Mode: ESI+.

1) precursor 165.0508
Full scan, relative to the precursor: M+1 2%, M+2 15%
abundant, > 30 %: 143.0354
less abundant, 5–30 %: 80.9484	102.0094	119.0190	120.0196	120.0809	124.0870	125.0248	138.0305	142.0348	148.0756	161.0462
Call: Probably not a sample metabolite as such: magnesium adduct ion, MgC6H9N2O2+. This scan alone may not settle the call. Confidence 0.92. RT 19.6 min. Collision energy 30.

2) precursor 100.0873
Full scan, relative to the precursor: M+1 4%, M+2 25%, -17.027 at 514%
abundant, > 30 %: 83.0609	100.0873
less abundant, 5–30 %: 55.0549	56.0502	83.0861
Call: Neutral losses: NH3 to 83.0609. Low-mass fragments fit 83.0861 C6H11+, 83.0609 C4H7N2+. RT 19.6 min. Collision energy 30.

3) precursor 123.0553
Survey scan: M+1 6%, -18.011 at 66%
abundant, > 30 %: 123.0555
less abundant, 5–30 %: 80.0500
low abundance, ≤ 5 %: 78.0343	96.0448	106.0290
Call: Tentatively Nicotinamide, NC(=O)c1cccnc1 (C6H6N2O, [M+H]+). Confidence 0.65. RT 19.6 min. Collision energy 30.
Chance of each structure for C6H6N2O [M+H]+: Nicotinamide, NC(=O)c1cccnc1 65% | something else 35%
Peak formulas, by exact mass: 78.0343 = C5H4N+ (loss of CH3NO) | 80.0500 = C5H6N+ (loss of HNCO) | 96.0448 = C5H6NO+ (loss of HCN) | 106.0290 = C6H4NO+ (loss of NH3) | 123.0555 = C6H7N2O+ (precursor)

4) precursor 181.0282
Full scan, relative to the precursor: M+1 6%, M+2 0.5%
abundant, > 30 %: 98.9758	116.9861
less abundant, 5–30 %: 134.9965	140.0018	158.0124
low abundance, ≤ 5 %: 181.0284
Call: Probably not a sample metabolite as such: calcium adduct ion, CaC6H9N2O2+. Confidence 0.89. RT 19.6 min. Collision energy 30.

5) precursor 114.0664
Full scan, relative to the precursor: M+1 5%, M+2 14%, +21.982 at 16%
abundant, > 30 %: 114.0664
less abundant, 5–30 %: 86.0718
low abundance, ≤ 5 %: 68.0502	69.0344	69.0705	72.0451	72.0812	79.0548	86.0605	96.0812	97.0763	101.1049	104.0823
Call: Tentatively Creatinine, CN1CC(=O)NC1=N or a related isomer (C4H7N3O, [M+H]+). Confidence 0.53. RT 19.6 min. Collision energy 30.
Chance of each structure: Creatinine, CN1CC(=O)NC1=N as [M+H]+ 38% | Creatine, CN(CC(=O)O)C(=N)N as [M+H-H2O]+ 7% | something else 55%
Peak formulas, by exact mass: 72.0451 = C3H6NO+ (loss of CH2N2) | 86.0718 = C3H8N3+ (loss of CO) | 114.0664 = C4H8N3O+ (precursor)

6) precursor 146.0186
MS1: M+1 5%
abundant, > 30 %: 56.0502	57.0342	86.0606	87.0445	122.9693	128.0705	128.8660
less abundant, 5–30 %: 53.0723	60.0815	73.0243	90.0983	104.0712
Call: No annotation. RT 19.6 min. Collision energy 30.

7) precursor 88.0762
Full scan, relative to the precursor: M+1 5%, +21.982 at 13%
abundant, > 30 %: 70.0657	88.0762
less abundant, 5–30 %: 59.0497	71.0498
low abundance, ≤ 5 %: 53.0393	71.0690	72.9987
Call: Likely formula C4H9NO ([M+H]+, ion C4H10NO+). Confidence 0.86. RT 19.7 min. Collision energy 30.
Chance of each structure for C4H9NO [M+H]+: 3-aminobut-3-en-2-ol, C=C(N)C(C)O 12% | 1-aminobut-3-en-1-ol, C=CCC(N)O 4% | 2-methylazetidin-2-ol, CC1(O)CCN1 4% | something else 80%
Peak formulas, by exact mass: 53.0393 = C4H5+ (loss of H2O + NH3) | 59.0497 = C3H7O+ (loss of CH3N) | 70.0657 = C4H8N+ (loss of H2O) | 71.0498 = C4H7O+ (loss of NH3) | 88.0762 = C4H10NO+ (precursor)

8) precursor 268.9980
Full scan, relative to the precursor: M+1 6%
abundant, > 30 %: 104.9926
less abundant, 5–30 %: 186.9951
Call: Probably not a sample metabolite as such: salt cluster ion, C6H9O6Na4+. Confidence 0.97. RT 19.7 min. Collision energy 30.

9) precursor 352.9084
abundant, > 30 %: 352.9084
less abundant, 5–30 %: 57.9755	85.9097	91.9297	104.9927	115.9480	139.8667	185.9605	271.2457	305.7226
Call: Likely inorganic or metal-containing ion. Confidence 0.65. RT 19.7 min. Collision energy 30.

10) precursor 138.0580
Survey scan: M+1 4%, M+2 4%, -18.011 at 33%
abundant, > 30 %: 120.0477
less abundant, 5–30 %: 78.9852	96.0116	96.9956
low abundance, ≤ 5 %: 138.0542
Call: Neutral losses: H2O to 120.0477. Candidate ion formulas, none certain: C4H12NO2S+ (65% of fragment height). The first would be C4H11NO2S as [M+H]+. Assuming C4H12NO2S+: main product ions: 120.0477 C4H10NOS+, 96.0116 CH6NO2S+, 78.9852 CH3O2S+. RT 19.7 min. Collision energy 30.

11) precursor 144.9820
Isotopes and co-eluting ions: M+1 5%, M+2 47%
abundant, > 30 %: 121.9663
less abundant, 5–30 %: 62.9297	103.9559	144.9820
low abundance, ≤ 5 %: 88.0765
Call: Likely inorganic or metal-containing ion. This scan alone may not settle the call. Confidence 0.78. RT 19.7 min. Collision energy 30.

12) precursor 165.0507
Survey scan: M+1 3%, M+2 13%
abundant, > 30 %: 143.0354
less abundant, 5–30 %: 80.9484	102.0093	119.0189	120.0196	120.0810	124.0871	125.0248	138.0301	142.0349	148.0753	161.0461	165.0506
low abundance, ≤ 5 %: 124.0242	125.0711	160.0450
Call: Probably not a sample metabolite as such: magnesium adduct ion, MgC6H9N2O2+. This scan alone may not settle the call. Confidence 0.92. RT 19.7 min. Collision energy 30.

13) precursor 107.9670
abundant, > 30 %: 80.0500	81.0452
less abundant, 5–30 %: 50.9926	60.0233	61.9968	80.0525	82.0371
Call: Unknown. RT 19.7 min. Collision energy 30.

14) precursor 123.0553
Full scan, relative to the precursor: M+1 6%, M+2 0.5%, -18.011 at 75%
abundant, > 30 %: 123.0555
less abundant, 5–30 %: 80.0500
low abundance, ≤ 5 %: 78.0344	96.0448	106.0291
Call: Tentatively Nicotinamide, NC(=O)c1cccnc1 (C6H6N2O, [M+H]+). Confidence 0.65. RT 19.7 min. Collision energy 30.
Chance of each structure for C6H6N2O [M+H]+: Nicotinamide, NC(=O)c1cccnc1 65% | something else 35%
Peak formulas, by exact mass: 78.0344 = C5H4N+ (loss of CH3NO) | 80.0500 = C5H6N+ (loss of HNCO) | 96.0448 = C5H6NO+ (loss of HCN) | 106.0291 = C6H4NO+ (loss of NH3) | 123.0555 = C6H7N2O+ (precursor)

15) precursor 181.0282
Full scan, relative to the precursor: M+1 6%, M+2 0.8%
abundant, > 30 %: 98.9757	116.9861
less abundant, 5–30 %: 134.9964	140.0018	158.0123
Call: Probably not a sample metabolite as such: calcium adduct ion, CaC6H9N2O2+. Confidence 0.89. RT 19.7 min. Collision energy 30.

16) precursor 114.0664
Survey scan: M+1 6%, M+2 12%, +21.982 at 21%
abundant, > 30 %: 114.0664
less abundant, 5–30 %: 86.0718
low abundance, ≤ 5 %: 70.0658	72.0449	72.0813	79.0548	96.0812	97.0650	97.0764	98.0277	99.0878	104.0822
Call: Tentatively Creatinine, CN1CC(=O)NC1=N or a related isomer (C4H7N3O, [M+H]+). Class: Carboxylic acids and derivatives. Confidence 0.54. RT 19.7 min. Collision energy 30.
Chance of each structure: Creatinine, CN1CC(=O)NC1=N as [M+H]+ 38% | Creatine, CN(CC(=O)O)C(=N)N as [M+H-H2O]+ 7% | something else 55%
Peak formulas, by exact mass: 72.0449 = C3H6NO+ (loss of CH2N2) | 86.0718 = C3H8N3+ (loss of CO) | 114.0664 = C4H8N3O+ (precursor)

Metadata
Organism or sample type: Mus musculus
MS platform: Thermo Q Exactive HF-X Orbitrap
Run details: genotype: wild type; method: HILIC positive mode; treatment: fed (control); extract: acetonitrile/methanol/water 4/4/2; material: Liver
Data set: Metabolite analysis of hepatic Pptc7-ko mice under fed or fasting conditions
